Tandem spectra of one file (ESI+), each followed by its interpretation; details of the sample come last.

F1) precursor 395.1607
85.029: 3
105.070: 3
118.065: 11 C8H8N+
144.081: 10 C10H10N+
145.101: 3
146.060: 63 C9H8NO+
159.117: 6 C12H15+
170.060: 3
188.070: 78 C11H10NO2+
190.086: 4
199.147: 3
201.164: 5
208.097: 100 C11H14NO3+
395.158: 10 precursor
Best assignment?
Ion C22H23N2O5+, likely [M+H]+ of C22H22N2O5; structure open. Confidence 0.85. Retention 3.5 min.

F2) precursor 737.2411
173.056: 5
181.050: 14 C9H9O4+
211.097: 5 C11H15O4+
217.047: 20 C10H10NaO4+
259.057: 4 C12H12NaO5+
289.070: 4
361.089: 9 C16H18NaO8+
390.734: 3
458.293: 3
594.567: 3
650.604: 4
737.241: 100 precursor
What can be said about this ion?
Ion C36H42NaO15+, likely [M+Na]+ of C36H42O15; structure open. Class: Lignan glycosides. Confidence 0.83. Retention 3.5 min.

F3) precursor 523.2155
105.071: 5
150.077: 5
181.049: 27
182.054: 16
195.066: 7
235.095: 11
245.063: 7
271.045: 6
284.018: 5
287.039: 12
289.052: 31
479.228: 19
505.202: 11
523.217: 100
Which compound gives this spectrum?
Ion C24H36NaO11+, likely [M+Na]+ of C24H36O11; structure open. Retention 3.5 min.

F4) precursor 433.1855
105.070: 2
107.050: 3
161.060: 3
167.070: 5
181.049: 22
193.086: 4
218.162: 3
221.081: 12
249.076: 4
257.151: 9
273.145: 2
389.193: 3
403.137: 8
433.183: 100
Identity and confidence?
Small ions: 167.070 C9H11O3+, 105.070 C8H9+. Retention 3.6 min.

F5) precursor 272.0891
85.029: 2
93.880: 2
199.036: 45 C10H8NaO3+ (loss of C3H7NO)
203.067: 5 C10H12NaO3+ (loss of C3H3NO)
213.052: 8 C11H10NaO3+ (loss of C2H5NO)
231.063: 64 C11H12NaO4+ (loss of C2H3N)
252.112: 3
254.079: 3 C13H13NNaO3+ (loss of H2O)
272.089: 100 precursor
What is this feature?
Ion formula probably C13H15NNaO4+. This ion alone may not settle the call. Confidence 0.87. Retention 3.6 min.

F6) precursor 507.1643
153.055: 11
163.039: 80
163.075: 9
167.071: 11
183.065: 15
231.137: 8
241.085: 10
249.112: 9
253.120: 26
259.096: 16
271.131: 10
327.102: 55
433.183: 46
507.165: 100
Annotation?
Neutral losses: C6H12O6 to 327.102. Small ions: 167.071 C9H11O3+, 153.055 C8H9O3+. Retention 3.6 min.

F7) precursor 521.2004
95.086: 3 C7H11+
145.101: 3 C11H13+
146.105: 3
160.121: 3
177.055: 3 C10H9O3+
201.164: 3 C15H21+
202.168: 5
220.178: 3
273.146: 5 C15H22NaO3+
417.189: 4 C21H30NaO7+
435.199: 14 C21H32NaO8+ (loss of C3H2O3)
459.199: 4 C23H32NaO8+ (loss of CH2O3)
477.209: 48 C23H34NaO9+ (loss of CO2)
521.199: 100 precursor
Annotation?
Ion formula probably C24H34NaO11+. This scan alone may not settle the call. Confidence 0.74. Retention 3.6 min.

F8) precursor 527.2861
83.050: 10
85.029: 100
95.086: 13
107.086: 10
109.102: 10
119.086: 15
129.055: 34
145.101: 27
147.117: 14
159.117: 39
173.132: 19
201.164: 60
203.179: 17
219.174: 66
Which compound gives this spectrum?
Small ions: 173.132 C13H17+, 159.117 C12H15+, 147.117 C11H15+, 145.101 C11H13+, 129.055 C6H9O3+, 119.086 C9H11+, 109.102 C8H13+, 107.086 C8H11+, 95.086 C7H11+, 85.029 C4H5O2+. Candidate ion formulas, none certain: C27H43O10+ 0.20; C28H39N4O6+ 0.13. Retention 3.6 min.

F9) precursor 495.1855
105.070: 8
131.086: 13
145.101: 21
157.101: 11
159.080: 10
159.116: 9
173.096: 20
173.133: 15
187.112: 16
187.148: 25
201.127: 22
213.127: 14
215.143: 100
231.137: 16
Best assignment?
Small ions: 173.133 C13H17+, 145.101 C11H13+, 131.086 C10H11+, 105.070 C8H9+. Retention 3.6 min.

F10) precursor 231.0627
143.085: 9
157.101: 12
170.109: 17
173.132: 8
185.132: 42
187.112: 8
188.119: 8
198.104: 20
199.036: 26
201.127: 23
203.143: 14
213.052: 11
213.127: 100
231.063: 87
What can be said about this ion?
Ion C11H12NaO4+, likely [M+Na]+ of C11H12O4; structure open. Much of the strong signal is not assigned to this ion. Retention 3.6 min.

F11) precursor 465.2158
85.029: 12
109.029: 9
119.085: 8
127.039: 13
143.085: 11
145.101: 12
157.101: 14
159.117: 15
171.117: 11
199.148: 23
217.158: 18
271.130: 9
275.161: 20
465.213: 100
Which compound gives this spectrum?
Small ions: 171.117 C13H15+, 159.117 C12H15+, 157.101 C12H13+, 145.101 C11H13+, 143.085 C11H11+, 127.039 C6H7O3+, 119.085 C9H11+, 109.029 C6H5O2+, 85.029 C4H5O2+. Candidate ion formulas, none certain: C22H33N4O5S+ 0.24. Retention 3.6 min.

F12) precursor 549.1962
167.070: 100 C9H11O3+
191.070: 42 C11H11O3+
193.086: 24 C11H13O3+
217.086: 33 C13H13O3+
279.101: 23 C18H15O3+
291.101: 23
305.080: 36
307.096: 23 C19H15O4+
319.096: 39
337.106: 55 C20H17O5+
339.122: 37 C20H19O5+
351.122: 59 C21H19O5+
357.133: 27 C20H21O6+
369.133: 31 C21H21O6+
Best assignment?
Tentatively COc1cc(C2Oc3c(OC)cc(C=CC=O)cc3C2COC2OC(CO)C(O)C(O)C2O)cc(OC)c1O or a related isomer (C27H32O12, [M+H]+). Class: 2-arylbenzofuran flavonoids. Confidence 0.51. Retention 3.7 min.
Structure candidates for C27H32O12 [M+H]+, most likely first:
COc1cc(C2Oc3c(OC)cc(C=CC=O)cc3C2COC2OC(CO)C(O)C(O)C2O)cc(OC)c1O: 0.29
not listed: 0.71

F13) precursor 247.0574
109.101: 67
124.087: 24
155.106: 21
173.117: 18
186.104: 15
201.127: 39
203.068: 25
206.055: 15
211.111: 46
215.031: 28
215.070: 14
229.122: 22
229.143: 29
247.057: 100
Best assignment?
Ion formula probably C11H12NaO5+. This scan alone may not settle the call. Much of the strong signal is not assigned to this ion. Retention 3.7 min.

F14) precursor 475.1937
123.044: 1 C7H7O2+
163.039: 8 C9H7O3+
185.133: 2 C14H17+
198.104: 2
213.127: 13 C15H17O+
215.144: 1 C15H19O+
230.131: 1
231.138: 3 C15H19O2+
253.119: 3 C15H18NaO2+
312.132: 4
313.072: 2
313.140: 14
415.172: 31 C21H28NaO7+ (loss of C2H4O2)
475.194: 100 precursor
What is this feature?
Ion C23H32NaO9+, likely [M+Na]+ of C23H32O9; structure open. Confidence 0.82. Retention 3.7 min.

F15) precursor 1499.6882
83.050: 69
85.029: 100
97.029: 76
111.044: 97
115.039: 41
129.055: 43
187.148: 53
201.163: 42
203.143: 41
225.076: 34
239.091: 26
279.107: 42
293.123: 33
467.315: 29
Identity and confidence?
Small ions: 129.055 C6H9O3+, 115.039 C5H7O3+, 111.044 C6H7O2+, 97.029 C5H5O2+, 85.029 C4H5O2+, 83.050 C5H7O+. Retention 3.8 min.

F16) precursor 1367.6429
83.050: 55 C5H7O+
85.029: 100 C4H5O2+
97.029: 41 C5H5O2+
111.044: 85 C6H7O2+
129.055: 44 C6H9O3+
173.133: 18 C13H17+
187.148: 45 C14H19+
201.163: 33 C15H21+
203.143: 46 C14H19O+
225.076: 22 C11H13O5+
239.090: 31
279.108: 22 C11H19O8+
293.122: 30
467.313: 22
What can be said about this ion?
Ion formula probably C64H103O31+. Confidence 0.86. Retention 3.8 min.

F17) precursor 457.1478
95.086: 3
119.086: 3
131.086: 3
145.101: 3
147.117: 3
173.133: 7 C13H17+
187.149: 3
191.143: 6 C13H19O+
199.036: 8 C10H8NaO3+
217.047: 8 C10H10NaO4+
231.062: 18 C11H12NaO4+
232.070: 100 C11H13NaO4+•
233.079: 4 C11H14NaO4+
457.147: 27 precursor
Annotation?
Ion C22H26NaO9+, likely [M+Na]+ of C22H26O9; structure open. This scan alone may not settle the call. Confidence 0.76. Retention 3.8 min.
Structure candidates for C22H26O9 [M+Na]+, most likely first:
COc1cc(C(=O)C(CO)Oc2c(OC)cc(C=CCO)cc2OC)cc(OC)c1O (in silico): 0.09
COc1cc(C(O)C(CO)Oc2c(OC)cc(C=CCO)cc2OC)cc2c1OCO2 (in silico): 0.04
not listed: 0.87

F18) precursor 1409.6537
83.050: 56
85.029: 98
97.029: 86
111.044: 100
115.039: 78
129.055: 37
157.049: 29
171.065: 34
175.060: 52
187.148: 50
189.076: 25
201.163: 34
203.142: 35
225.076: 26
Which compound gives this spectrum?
Small ions: 171.065 C8H11O4+, 129.055 C6H9O3+, 115.039 C5H7O3+, 111.044 C6H7O2+, 97.029 C5H5O2+, 85.029 C4H5O2+, 83.050 C5H7O+. Retention 3.8 min.

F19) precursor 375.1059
83.050: 7 C5H7O+
97.029: 12 C5H5O2+
123.044: 36 C7H7O2+
169.049: 8 C8H9O4+
170.057: 15 C8H10O4+•
173.023: 8
183.065: 100 C9H11O4+
205.049: 32 C11H9O4+
251.034: 53
255.065: 17 C15H11O4+
279.029: 21
283.060: 19 C16H11O5+ (loss of C3H8O3)
311.055: 11 C17H11O6+ (loss of C2H8O2)
343.081: 27 C18H15O7+ (loss of CH4O)
Identity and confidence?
Ion C19H19O8+, likely [M+H]+ of C19H18O8; structure open. Confidence 0.77. Retention 3.8 min.

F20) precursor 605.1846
85.029: 11 C4H5O2+
131.049: 12 C9H7O+
137.060: 100 C8H9O2+
163.075: 23 C10H11O2+
191.070: 31 C11H11O3+
217.086: 23 C13H13O3+
289.085: 26 C19H13O3+
291.101: 23 C19H15O3+
307.096: 25 C19H15O4+
309.111: 13
321.112: 48 C20H17O4+
323.128: 20 C20H19O4+
327.122: 18
339.124: 19 C20H19O5+
What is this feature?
Ion C29H33O14+, likely [M+H]+ of C29H32O14; structure open. Confidence 0.82. Retention 3.9 min.

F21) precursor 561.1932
85.029: 18 C4H5O2+
129.054: 6 C6H9O3+
195.065: 16 C10H11O4+
199.148: 13 C15H19+
213.127: 15 C15H17O+
217.159: 9 C15H21O+
218.163: 12
231.140: 6
235.169: 7 C15H23O2+
253.119: 7 C15H18NaO2+
313.141: 51 C17H22NaO4+
457.182: 16
517.202: 45
561.194: 100 precursor
What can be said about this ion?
Ion C26H34NaO12+, likely [M+Na]+ of C26H34O12; structure open. Confidence 0.85. Retention 3.9 min.

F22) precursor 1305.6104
83.050: 37 C5H7O+
85.029: 27 C4H5O2+
97.029: 47 C5H5O2+
111.044: 81 C6H7O2+
115.039: 100 C5H7O3+
129.055: 31 C6H9O3+
157.050: 17 C7H9O4+
171.065: 18 C8H11O4+
175.060: 62 C7H11O5+
187.148: 20 C14H19+
189.075: 43 C8H13O5+
201.164: 16 C15H21+
225.076: 16 C11H13O5+
239.092: 11 C12H15O5+
Identity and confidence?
Tentatively CC(=O)OCC1(O)COC(OC2C(O)C(OC3C(OC(=O)C45CCC(C)(C)CC4C4=CCC6C7(C)CC(O)C(OC8OC(CO)C(O)C(O)C8O)C(C)(C(=O)O)C7CCC6(C)C4(C)CC5)OC(C)C(OC(C)=O)C3O)OC(C)C2OC2OCC(O)C(O)C2O)C1O or a related isomer (C62H96O29, [M+H]+). Confidence 0.51. Retention 3.9 min.

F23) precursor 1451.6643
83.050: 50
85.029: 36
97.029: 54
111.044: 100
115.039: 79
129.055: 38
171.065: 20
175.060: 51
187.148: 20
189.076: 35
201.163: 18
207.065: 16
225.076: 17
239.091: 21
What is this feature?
Small ions: 129.055 C6H9O3+, 115.039 C5H7O3+, 111.044 C6H7O2+, 97.029 C5H5O2+, 85.029 C4H5O2+, 83.050 C5H7O+. Retention 3.9 min.

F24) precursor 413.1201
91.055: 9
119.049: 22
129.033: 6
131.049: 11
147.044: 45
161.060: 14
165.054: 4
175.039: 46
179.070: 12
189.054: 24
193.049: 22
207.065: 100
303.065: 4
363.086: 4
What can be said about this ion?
The ion at 207.065 would be the monomer if this is a proton-bound dimer. Candidate ion formulas, none certain: C20H22NaO8+ 0.55. Top candidate: [M+Na]+ of C20H22O8. Assuming C20H22NaO8+: fragments: 207.065 C11H11O4+, 193.049 C10H9O4+, 189.054 C11H9O3+, 179.070 C10H11O3+, 175.039 C10H7O3+, 161.060 C10H9O2+, 147.044 C9H7O2+, 131.049 C9H7O+, 129.033 C9H5O+, 119.049 C8H7O+, 91.055 C7H7+. Retention 3.9 min.

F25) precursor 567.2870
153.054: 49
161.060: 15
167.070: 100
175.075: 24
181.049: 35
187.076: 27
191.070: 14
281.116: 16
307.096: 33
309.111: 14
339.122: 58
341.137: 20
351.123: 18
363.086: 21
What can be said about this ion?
Small ions: 153.054 C8H9O3+. Retention 3.9 min.

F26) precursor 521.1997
91.946: 9
105.070: 8 C8H9+
159.117: 8 C12H15+
173.133: 12 C13H17+
175.149: 8
177.054: 10 C10H9O3+
187.148: 18 C14H19+
201.164: 19 C15H21+
203.179: 11 C15H23+
204.182: 10
417.188: 10 C21H30NaO7+
435.196: 13
477.206: 31
521.197: 100 precursor
What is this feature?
Ion C24H34NaO11+, likely [M+Na]+ of C24H34O11; structure open. This ion alone may not settle the call. Confidence 0.91. Retention 3.9 min.

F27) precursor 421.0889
119.085: 3
145.101: 2
159.117: 2
173.132: 2
201.036: 2
203.052: 33
215.031: 33 C10H8NaO4+
229.047: 100 C11H10NaO4+
377.099: 32 C20H18NaO6+ (loss of CO2)
Identity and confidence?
Ion C21H18NaO8+, likely [M+Na]+ of C21H18O8; structure open. This ion alone may not settle the call. Confidence 0.80. Retention 4.1 min.

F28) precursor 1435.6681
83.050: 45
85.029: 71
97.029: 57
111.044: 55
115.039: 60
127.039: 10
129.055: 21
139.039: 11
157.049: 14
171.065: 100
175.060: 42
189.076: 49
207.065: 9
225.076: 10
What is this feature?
Small ions: 139.039 C7H7O3+, 129.055 C6H9O3+, 127.039 C6H7O3+, 115.039 C5H7O3+, 111.044 C6H7O2+, 97.029 C5H5O2+, 85.029 C4H5O2+, 83.050 C5H7O+. Retention 4.1 min.

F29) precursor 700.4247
95.086: 30 C7H11+
119.086: 22 C9H11+
133.101: 25 C10H13+
145.101: 17 C11H13+
159.117: 20 C12H15+
173.133: 22 C13H17+
175.148: 17 C13H19+
187.148: 70 C14H19+
199.148: 20 C15H19+
201.163: 28 C15H21+
203.143: 100 C14H19O+
205.159: 17 C14H21O+
231.174: 19 C16H23O+
423.326: 21
Annotation?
[M+NH4]+ of C36H58O12; probably CC1(C)CCC2(C(=O)OC3OC(CO)C(O)C(O)C3O)CCC3(C)C(=CCC4C5(C)CC(O)C(O)C(CO)(CO)C5CCC43C)C2C1O or a near isomer. Confidence 0.70. Retention 4.1 min.

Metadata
Organism or sample type: Stachytarpheta cayennensis
Acquired on: Q Exactive
Sample: material: plant; method: C18 reverse phase, positive mode, Q Exactive; latitude and longitude as deposited: 21.62 N, 158.02 W; extract: methanol-water (4:1)
Title: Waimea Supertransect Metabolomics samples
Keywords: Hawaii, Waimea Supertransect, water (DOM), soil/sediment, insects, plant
